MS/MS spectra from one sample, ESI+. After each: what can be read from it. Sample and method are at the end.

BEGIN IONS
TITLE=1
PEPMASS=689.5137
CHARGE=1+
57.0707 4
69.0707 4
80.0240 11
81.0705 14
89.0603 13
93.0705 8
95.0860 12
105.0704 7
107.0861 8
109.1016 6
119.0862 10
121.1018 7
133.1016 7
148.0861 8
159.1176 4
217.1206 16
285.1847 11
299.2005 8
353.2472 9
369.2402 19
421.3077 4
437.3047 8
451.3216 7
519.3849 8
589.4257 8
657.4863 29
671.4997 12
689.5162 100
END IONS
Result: Low-mass fragments fit 159.1176 C12H15+, 133.1016 C10H13+, 119.0862 C9H11+, 109.1016 C8H13+, 107.0861 C8H11+, 105.0704 C8H9+, 95.0860 C7H11+, 93.0705 C7H9+, 89.0603 C4H9O2+, 81.0705 C6H9+, 80.0240 C3H2N3+. Often a marker: 89.0603 (polyethylene glycol unit); isomers are possible. It comes off at 7.9 min.

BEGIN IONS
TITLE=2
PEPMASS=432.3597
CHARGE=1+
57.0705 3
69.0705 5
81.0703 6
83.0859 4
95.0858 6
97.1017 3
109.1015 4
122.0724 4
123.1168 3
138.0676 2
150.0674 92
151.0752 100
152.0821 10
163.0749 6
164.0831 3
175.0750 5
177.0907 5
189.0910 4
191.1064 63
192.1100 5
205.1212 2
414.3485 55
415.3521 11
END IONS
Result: Low-mass fragments fit 152.0821 C7H10N3O+, 95.0858 C7H11+, 81.0703 C6H9+. It comes off at 7.9 min.

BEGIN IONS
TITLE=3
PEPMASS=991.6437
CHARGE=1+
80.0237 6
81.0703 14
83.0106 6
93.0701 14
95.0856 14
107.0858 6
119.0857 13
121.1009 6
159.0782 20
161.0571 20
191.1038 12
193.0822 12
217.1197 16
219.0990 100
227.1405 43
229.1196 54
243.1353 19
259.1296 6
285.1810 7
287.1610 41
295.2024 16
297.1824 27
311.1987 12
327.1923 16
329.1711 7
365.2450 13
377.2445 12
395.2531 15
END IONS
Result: Low-mass fragments fit 119.0857 C9H11+, 107.0858 C8H11+, 95.0856 C7H11+, 93.0701 C7H9+, 81.0703 C6H9+. It comes off at 7.9 min.

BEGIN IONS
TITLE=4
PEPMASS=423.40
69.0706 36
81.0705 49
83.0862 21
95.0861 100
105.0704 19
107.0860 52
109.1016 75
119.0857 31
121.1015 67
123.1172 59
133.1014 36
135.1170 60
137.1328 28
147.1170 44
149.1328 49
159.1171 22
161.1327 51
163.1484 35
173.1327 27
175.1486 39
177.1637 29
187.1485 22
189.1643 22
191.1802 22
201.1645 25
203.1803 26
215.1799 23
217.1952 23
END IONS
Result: Low-mass fragments fit 173.1327 C13H17+, 163.1484 C12H19+, 161.1327 C12H17+, 159.1171 C12H15+, 149.1328 C11H17+, 147.1170 C11H15+, 137.1328 C10H17+, 135.1170 C10H15+, 133.1014 C10H13+, 123.1172 C9H15+, 119.0857 C9H11+, 109.1016 C8H13+, 107.0860 C8H11+, 105.0704 C8H9+, 95.0861 C7H11+, 83.0862 C6H11+, 81.0705 C6H9+. It comes off at 7.9 min.

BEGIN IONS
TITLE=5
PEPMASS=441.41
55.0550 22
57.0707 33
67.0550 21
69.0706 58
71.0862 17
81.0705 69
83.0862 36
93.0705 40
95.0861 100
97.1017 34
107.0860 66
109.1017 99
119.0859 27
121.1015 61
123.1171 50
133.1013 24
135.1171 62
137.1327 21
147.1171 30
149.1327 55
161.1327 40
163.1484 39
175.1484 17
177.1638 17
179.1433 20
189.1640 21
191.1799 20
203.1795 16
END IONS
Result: Low-mass fragments fit 163.1484 C12H19+, 161.1327 C12H17+, 149.1327 C11H17+, 147.1171 C11H15+, 137.1327 C10H17+, 135.1171 C10H15+, 133.1013 C10H13+, 123.1171 C9H15+, 119.0859 C9H11+, 109.1017 C8H13+, 107.0860 C8H11+, 97.1017 C7H13+, 95.0861 C7H11+, 93.0705 C7H9+, 83.0862 C6H11+, 81.0705 C6H9+. It comes off at 7.9 min.

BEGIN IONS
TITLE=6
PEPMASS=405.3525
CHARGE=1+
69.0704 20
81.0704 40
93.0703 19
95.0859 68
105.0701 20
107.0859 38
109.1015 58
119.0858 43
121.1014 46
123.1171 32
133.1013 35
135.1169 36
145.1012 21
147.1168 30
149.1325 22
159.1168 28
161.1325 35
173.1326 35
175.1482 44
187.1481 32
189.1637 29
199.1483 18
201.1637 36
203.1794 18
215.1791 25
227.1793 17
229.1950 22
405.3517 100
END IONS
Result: Low-mass fragments fit 173.1326 C13H17+, 161.1325 C12H17+, 159.1168 C12H15+, 149.1325 C11H17+, 147.1168 C11H15+, 145.1012 C11H13+, 135.1169 C10H15+, 133.1013 C10H13+, 123.1171 C9H15+, 119.0858 C9H11+, 109.1015 C8H13+, 107.0859 C8H11+, 105.0701 C8H9+, 95.0859 C7H11+, 93.0703 C7H9+, 81.0704 C6H9+, 69.0704 C5H9+. It comes off at 7.9 min.

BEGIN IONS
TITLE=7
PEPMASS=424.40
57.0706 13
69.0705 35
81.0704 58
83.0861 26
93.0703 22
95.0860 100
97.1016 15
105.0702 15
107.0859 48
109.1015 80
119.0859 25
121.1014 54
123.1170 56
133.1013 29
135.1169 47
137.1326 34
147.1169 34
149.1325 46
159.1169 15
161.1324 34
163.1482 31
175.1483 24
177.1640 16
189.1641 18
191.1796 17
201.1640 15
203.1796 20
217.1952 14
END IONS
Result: Best ion formula, uncertain: C31H51+. What was isolated is the M+1 isotope of that ion. Confidence 0.86. It comes off at 7.9 min.

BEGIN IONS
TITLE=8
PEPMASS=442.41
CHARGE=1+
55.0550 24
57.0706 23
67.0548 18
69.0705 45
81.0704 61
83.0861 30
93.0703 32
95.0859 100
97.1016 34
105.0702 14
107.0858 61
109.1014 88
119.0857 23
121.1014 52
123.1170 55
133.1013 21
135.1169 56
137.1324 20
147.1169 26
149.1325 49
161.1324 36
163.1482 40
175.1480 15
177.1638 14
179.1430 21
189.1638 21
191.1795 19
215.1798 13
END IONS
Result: Low-mass fragments fit 163.1482 C12H19+, 161.1324 C12H17+, 149.1325 C11H17+, 147.1169 C11H15+, 137.1324 C10H17+, 135.1169 C10H15+, 133.1013 C10H13+, 123.1170 C9H15+, 119.0857 C9H11+, 109.1014 C8H13+, 107.0858 C8H11+, 105.0702 C8H9+, 97.1016 C7H13+, 95.0859 C7H11+, 93.0703 C7H9+, 83.0861 C6H11+, 81.0704 C6H9+, 69.0705 C5H9+, 67.0548 C5H7+. It comes off at 7.9 min.

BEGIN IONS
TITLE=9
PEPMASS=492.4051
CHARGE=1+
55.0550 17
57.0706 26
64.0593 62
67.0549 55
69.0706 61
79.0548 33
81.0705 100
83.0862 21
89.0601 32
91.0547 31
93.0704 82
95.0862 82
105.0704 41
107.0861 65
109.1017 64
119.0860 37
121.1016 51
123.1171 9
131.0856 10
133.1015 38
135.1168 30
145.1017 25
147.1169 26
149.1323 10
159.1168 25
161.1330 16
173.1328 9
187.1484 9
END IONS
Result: Low-mass fragments fit 173.1328 C13H17+, 161.1330 C12H17+, 159.1168 C12H15+, 149.1323 C11H17+, 147.1169 C11H15+, 145.1017 C11H13+, 135.1168 C10H15+, 133.1015 C10H13+, 131.0856 C10H11+, 123.1171 C9H15+, 119.0860 C9H11+, 109.1017 C8H13+, 107.0861 C8H11+, 105.0704 C8H9+, 95.0862 C7H11+, 93.0704 C7H9+, 91.0547 C7H7+, 89.0601 C4H9O2+, 83.0862 C6H11+, 81.0705 C6H9+, 79.0548 C6H7+. Often a marker: 91.0547 (benzyl or tropylium), 89.0601 (polyethylene glycol unit); isomers are possible. It comes off at 8.0 min.

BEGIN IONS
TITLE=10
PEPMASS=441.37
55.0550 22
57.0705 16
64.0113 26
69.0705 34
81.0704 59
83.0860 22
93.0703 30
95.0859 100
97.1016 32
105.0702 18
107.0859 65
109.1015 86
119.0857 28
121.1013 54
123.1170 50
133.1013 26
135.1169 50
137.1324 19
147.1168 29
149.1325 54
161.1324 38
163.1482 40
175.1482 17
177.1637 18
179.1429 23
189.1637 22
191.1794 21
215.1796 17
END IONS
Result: Low-mass fragments fit 163.1482 C12H19+, 161.1324 C12H17+, 149.1325 C11H17+, 147.1168 C11H15+, 137.1324 C10H17+, 135.1169 C10H15+, 133.1013 C10H13+, 123.1170 C9H15+, 119.0857 C9H11+, 109.1015 C8H13+, 107.0859 C8H11+, 105.0702 C8H9+, 97.1016 C7H13+, 95.0859 C7H11+, 93.0703 C7H9+, 83.0860 C6H11+, 81.0704 C6H9+, 69.0705 C5H9+. It comes off at 8.0 min.

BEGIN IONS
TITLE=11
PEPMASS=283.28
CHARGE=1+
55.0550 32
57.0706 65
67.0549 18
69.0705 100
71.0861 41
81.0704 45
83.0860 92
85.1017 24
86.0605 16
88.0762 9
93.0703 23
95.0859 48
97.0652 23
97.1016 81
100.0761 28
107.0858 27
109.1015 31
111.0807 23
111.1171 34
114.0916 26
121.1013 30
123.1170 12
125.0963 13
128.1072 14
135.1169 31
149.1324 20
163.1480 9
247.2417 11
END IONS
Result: Low-mass fragments fit 83.0860 C6H11+, 81.0704 C6H9+, 71.0861 C5H11+, 69.0705 C5H9+, 67.0549 C5H7+. It comes off at 8.0 min.

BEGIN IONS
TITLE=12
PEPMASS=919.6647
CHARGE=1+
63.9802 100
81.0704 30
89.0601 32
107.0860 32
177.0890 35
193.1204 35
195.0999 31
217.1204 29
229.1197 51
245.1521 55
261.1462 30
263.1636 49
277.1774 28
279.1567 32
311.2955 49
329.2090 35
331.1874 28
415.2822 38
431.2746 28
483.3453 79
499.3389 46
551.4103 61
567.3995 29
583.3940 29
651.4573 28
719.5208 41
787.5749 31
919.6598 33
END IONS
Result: Low-mass fragments fit 107.0860 C8H11+, 89.0601 C4H9O2+, 81.0704 C6H9+. Often a marker: 89.0601 (polyethylene glycol unit); isomers are possible. It comes off at 8.0 min.

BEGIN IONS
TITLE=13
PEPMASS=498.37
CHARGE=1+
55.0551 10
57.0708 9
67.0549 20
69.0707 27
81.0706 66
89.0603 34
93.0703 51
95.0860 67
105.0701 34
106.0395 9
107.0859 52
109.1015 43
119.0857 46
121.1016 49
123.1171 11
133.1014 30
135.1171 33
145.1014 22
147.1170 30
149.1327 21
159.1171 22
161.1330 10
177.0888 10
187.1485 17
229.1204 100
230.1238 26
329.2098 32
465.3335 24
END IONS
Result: Low-mass fragments fit 161.1330 C12H17+, 159.1171 C12H15+, 149.1327 C11H17+, 147.1170 C11H15+, 145.1014 C11H13+, 135.1171 C10H15+, 133.1014 C10H13+, 123.1171 C9H15+, 119.0857 C9H11+, 109.1015 C8H13+, 107.0859 C8H11+, 105.0701 C8H9+, 95.0860 C7H11+, 93.0703 C7H9+, 89.0603 C4H9O2+. Often a marker: 89.0603 (polyethylene glycol unit); isomers are possible. It comes off at 8.0 min.

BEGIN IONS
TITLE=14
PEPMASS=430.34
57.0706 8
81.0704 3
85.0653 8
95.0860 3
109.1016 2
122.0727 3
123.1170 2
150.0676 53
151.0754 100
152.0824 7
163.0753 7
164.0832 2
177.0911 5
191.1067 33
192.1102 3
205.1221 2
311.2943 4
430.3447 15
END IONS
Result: Low-mass fragments fit 152.0824 C7H10N3O+, 85.0653 C5H9O+. It comes off at 8.0 min.

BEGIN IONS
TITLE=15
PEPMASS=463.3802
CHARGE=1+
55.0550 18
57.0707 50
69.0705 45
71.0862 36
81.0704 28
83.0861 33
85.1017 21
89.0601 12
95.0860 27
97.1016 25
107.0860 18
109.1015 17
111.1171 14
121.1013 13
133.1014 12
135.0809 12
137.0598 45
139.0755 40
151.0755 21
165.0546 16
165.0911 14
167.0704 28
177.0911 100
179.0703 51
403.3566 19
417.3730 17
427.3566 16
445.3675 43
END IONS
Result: Low-mass fragments fit 135.0809 C9H11O+, 133.1014 C10H13+, 111.1171 C8H15+, 109.1015 C8H13+, 107.0860 C8H11+, 97.1016 C7H13+, 95.0860 C7H11+, 89.0601 C4H9O2+, 85.1017 C6H13+, 83.0861 C6H11+, 81.0704 C6H9+, 71.0862 C5H11+. It comes off at 8.0 min.

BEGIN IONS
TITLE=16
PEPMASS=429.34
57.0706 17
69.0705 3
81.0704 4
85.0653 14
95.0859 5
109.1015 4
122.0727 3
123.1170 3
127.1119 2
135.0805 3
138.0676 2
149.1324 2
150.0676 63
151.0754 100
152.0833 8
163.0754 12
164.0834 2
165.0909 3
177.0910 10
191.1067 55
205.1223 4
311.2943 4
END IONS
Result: Low-mass fragments fit 85.0653 C5H9O+. It comes off at 8.0 min.

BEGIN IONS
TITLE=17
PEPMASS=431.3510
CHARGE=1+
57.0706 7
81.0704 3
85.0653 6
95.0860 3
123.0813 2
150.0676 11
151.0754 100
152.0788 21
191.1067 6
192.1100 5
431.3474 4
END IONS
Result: Low-mass fragments fit 85.0653 C5H9O+. It comes off at 8.0 min.

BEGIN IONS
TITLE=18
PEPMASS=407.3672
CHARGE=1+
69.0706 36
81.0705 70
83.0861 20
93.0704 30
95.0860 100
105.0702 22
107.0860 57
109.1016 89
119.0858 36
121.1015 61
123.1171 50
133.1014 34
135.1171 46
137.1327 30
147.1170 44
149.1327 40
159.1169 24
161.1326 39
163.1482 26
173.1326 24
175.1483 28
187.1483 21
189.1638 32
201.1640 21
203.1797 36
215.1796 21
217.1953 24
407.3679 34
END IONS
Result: Low-mass fragments fit 173.1326 C13H17+, 163.1482 C12H19+, 161.1326 C12H17+, 159.1169 C12H15+, 149.1327 C11H17+, 147.1170 C11H15+, 137.1327 C10H17+, 135.1171 C10H15+, 133.1014 C10H13+, 123.1171 C9H15+, 119.0858 C9H11+, 109.1016 C8H13+, 107.0860 C8H11+, 105.0702 C8H9+, 95.0860 C7H11+, 93.0704 C7H9+, 83.0861 C6H11+, 81.0705 C6H9+. It comes off at 8.0 min.

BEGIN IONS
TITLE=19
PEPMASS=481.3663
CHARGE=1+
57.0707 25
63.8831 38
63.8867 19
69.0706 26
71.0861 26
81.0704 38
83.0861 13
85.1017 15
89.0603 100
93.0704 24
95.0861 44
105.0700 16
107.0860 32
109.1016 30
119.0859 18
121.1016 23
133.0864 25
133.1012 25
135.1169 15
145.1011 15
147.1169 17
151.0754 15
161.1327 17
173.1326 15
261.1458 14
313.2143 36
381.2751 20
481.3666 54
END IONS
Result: Low-mass fragments fit 173.1326 C13H17+, 161.1327 C12H17+, 147.1169 C11H15+, 145.1011 C11H13+, 135.1169 C10H15+, 133.1012 C10H13+, 133.0864 C6H13O3+, 119.0859 C9H11+, 109.1016 C8H13+, 107.0860 C8H11+, 105.0700 C8H9+, 95.0861 C7H11+, 93.0704 C7H9+, 89.0603 C4H9O2+, 85.1017 C6H13+, 83.0861 C6H11+, 81.0704 C6H9+, 71.0861 C5H11+. Often a marker: 133.0864 (polyethylene glycol unit), 89.0603 (polyethylene glycol unit); isomers are possible. It comes off at 8.0 min.

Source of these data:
Species: Euphorbiaceae
Instrument: Q-Exactive Plus
Study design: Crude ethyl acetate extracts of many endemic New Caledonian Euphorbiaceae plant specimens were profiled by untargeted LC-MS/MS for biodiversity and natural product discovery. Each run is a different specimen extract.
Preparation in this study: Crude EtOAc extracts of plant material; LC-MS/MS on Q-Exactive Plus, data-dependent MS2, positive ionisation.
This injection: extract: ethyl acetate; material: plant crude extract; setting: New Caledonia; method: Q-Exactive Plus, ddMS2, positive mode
Study: New Caledonian Euphorbiaceae part2
Accession: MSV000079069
